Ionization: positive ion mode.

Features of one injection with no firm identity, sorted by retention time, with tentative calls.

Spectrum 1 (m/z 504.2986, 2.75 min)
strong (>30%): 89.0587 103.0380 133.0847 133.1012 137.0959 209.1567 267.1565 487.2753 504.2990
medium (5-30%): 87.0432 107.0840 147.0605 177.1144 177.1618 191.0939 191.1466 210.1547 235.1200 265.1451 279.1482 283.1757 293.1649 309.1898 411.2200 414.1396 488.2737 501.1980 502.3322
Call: By mass alone: 137.0959 C9H13O+, 133.1012 C10H13+.

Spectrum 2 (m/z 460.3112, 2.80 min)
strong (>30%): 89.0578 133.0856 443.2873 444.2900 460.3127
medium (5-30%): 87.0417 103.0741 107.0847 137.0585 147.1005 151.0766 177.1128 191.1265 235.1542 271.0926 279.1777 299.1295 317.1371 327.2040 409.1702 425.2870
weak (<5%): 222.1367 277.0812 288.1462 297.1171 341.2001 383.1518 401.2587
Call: By mass alone: 133.0856 C6H13O3+. Often a marker: 133.0856 (polyethylene glycol unit); isomers are possible.

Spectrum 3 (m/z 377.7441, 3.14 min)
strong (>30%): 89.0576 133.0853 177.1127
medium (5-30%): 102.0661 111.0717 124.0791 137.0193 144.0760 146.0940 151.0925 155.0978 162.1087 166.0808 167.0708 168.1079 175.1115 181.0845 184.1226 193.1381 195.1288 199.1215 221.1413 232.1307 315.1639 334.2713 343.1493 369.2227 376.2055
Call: By mass alone: 144.0760 C5H10N3O2+, 102.0661 C3H8N3O+.

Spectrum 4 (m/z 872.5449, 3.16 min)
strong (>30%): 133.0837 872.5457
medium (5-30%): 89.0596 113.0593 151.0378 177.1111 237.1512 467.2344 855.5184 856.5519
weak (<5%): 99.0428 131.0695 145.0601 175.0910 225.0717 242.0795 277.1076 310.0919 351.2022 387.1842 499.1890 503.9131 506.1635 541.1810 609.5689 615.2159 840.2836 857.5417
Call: Ion formula probably C38H82NO20+. A better scan would help confirm this.
Peak formulas, by exact mass: 872.5457: C38H82NO20+ (precursor); 387.1842: C15H31O11+; 351.2022: C19H29NO5+•; 310.0919: C14H16NO7+; 277.1076: C15H17O5+; 237.1512: C17H19N+•; 151.0378: C8H7O3+; 131.0695: C6H11O3+; 113.0593: C6H9O2+; 89.0596: C4H9O2+

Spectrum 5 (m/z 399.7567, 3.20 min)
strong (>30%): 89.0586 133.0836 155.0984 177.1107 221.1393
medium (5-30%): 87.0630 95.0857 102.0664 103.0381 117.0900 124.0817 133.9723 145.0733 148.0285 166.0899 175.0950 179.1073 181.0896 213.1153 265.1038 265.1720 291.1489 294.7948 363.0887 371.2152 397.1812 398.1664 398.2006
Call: By mass alone: 102.0664 C3H8N3O+, 95.0857 C7H11+.

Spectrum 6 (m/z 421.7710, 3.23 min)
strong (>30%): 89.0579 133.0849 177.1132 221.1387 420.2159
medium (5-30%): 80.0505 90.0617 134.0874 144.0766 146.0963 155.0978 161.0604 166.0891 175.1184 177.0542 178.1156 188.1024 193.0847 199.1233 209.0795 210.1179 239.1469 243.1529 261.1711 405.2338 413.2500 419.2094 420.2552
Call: By mass alone: 146.0963 C10H12N+, 144.0766 C5H10N3O2+.

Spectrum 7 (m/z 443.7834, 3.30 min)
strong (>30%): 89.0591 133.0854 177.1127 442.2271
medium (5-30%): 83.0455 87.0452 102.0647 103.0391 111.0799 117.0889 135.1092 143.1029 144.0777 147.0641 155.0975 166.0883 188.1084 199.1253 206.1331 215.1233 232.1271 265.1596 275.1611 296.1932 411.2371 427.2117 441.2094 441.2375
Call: By mass alone: 133.0854 C6H13O3+, 111.0799 C7H11O+, 103.0391 C4H7O3+, 89.0591 C4H9O2+. Often a marker: 133.0854 (polyethylene glycol unit), 89.0591 (polyethylene glycol unit); isomers are possible.

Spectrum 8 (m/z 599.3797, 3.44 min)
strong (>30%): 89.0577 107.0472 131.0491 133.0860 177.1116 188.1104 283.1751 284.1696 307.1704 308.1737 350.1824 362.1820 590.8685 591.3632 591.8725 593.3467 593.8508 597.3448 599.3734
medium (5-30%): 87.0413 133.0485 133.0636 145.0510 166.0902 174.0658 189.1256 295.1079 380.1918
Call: By mass alone: 145.0510 C7H5N4+, 133.0860 C6H13O3+. Often a marker: 133.0860 (polyethylene glycol unit); isomers are possible.

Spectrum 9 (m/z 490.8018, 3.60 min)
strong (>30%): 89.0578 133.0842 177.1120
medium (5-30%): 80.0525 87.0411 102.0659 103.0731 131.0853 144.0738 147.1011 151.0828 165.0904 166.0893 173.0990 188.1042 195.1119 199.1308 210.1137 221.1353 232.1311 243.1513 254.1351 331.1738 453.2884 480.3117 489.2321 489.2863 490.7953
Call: By mass alone: 147.1011 C7H15O3+, 131.0853 C10H11+, 102.0659 C3H8N3O+.

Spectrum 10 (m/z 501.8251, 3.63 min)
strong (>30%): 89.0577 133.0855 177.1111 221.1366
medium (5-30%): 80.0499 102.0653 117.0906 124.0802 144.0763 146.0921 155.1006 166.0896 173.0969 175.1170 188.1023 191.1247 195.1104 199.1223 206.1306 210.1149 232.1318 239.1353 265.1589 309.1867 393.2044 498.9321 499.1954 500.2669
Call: By mass alone: 146.0921 C5H12N3O2+, 144.0763 C5H10N3O2+, 133.0855 C6H13O3+, 117.0906 C6H13O2+, 80.0499 C5H6N+. Often a marker: 133.0855 (polyethylene glycol unit); isomers are possible.

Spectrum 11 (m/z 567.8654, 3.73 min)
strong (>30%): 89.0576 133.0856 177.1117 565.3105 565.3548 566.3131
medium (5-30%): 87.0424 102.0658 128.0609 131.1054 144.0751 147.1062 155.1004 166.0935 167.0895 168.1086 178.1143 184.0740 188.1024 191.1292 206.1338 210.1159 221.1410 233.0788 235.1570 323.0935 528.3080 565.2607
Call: By mass alone: 133.0856 C6H13O3+, 102.0658 C3H8N3O+. Often a marker: 133.0856 (polyethylene glycol unit); isomers are possible.

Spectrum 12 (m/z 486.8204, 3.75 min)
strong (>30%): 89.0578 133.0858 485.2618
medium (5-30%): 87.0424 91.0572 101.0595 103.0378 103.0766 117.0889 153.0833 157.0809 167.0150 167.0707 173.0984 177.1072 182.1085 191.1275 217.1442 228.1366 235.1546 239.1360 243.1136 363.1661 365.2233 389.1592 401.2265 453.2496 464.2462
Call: By mass alone: 133.0858 C6H13O3+, 101.0595 C5H9O2+. Often a marker: 133.0858 (polyethylene glycol unit); isomers are possible.

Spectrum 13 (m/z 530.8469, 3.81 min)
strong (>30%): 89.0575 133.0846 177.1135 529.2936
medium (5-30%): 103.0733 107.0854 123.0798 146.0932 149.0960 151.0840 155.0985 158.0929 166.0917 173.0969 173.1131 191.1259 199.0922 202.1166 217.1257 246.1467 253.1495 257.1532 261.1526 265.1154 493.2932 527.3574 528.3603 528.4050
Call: By mass alone: 149.0960 C10H13O+, 123.0798 C8H11O+, 107.0854 C8H11+.

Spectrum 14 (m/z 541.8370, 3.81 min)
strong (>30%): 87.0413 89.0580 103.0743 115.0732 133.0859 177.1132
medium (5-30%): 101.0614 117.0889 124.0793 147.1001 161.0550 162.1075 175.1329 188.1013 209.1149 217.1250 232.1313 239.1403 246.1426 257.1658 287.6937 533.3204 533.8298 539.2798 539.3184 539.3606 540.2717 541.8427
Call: By mass alone: 133.0859 C6H13O3+. Often a marker: 133.0859 (polyethylene glycol unit); isomers are possible.

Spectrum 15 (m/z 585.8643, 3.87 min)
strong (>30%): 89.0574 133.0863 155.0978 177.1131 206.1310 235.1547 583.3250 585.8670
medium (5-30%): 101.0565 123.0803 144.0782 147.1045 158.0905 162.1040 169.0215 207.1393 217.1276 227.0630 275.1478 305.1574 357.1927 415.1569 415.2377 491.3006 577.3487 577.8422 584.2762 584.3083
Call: By mass alone: 133.0863 C6H13O3+, 123.0803 C8H11O+. Often a marker: 133.0863 (polyethylene glycol unit); isomers are possible.

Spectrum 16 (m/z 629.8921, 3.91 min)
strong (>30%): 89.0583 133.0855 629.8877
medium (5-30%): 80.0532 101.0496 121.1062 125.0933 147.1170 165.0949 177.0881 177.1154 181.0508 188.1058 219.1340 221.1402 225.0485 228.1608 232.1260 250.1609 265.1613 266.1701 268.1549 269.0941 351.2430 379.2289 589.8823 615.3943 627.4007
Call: By mass alone: 147.1170 C11H15+, 133.0855 C6H13O3+. Often a marker: 133.0855 (polyethylene glycol unit); isomers are possible.

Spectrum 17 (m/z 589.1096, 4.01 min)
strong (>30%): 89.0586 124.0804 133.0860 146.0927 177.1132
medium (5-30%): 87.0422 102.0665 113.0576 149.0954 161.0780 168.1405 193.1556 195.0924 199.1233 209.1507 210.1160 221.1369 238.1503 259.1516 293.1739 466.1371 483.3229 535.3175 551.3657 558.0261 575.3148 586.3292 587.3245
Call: By mass alone: 149.0954 C10H13O+, 133.0860 C6H13O3+, 102.0665 C3H8N3O+. Often a marker: 133.0860 (polyethylene glycol unit); isomers are possible.

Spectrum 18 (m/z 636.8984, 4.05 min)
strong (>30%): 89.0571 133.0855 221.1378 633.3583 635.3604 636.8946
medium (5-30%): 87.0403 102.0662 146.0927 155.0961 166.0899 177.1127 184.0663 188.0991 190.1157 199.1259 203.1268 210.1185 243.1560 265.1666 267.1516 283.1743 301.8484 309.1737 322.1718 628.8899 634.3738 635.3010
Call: By mass alone: 133.0855 C6H13O3+, 102.0662 C3H8N3O+. Often a marker: 133.0855 (polyethylene glycol unit); isomers are possible.

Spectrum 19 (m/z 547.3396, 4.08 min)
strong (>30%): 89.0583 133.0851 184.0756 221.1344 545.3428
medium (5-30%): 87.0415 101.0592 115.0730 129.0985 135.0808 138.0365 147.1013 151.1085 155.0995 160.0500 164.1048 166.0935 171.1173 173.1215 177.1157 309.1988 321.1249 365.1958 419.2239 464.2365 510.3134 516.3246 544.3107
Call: By mass alone: 147.1013 C7H15O3+, 101.0592 C5H9O2+.
